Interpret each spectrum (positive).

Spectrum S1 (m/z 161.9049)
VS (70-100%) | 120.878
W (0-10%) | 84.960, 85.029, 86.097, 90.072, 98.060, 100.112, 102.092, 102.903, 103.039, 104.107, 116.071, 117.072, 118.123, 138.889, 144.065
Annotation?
Not annotated. It comes off at 0.6 min.

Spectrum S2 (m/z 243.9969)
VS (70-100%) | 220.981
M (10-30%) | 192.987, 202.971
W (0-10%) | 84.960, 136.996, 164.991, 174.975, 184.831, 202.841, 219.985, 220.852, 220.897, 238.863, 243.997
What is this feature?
Reads as inorganic or metal-containing ion. It comes off at 0.6 min.

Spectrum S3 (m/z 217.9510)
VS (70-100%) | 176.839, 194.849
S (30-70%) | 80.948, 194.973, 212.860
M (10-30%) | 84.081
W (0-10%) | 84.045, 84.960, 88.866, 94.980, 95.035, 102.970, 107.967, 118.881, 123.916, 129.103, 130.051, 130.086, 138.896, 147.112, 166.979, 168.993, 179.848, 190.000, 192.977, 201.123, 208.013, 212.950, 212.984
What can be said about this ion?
Reads as inorganic or metal-containing ion. It comes off at 0.6 min.

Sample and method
Source given for the study: environmental samples
MS platform: Q Exactive
Preparation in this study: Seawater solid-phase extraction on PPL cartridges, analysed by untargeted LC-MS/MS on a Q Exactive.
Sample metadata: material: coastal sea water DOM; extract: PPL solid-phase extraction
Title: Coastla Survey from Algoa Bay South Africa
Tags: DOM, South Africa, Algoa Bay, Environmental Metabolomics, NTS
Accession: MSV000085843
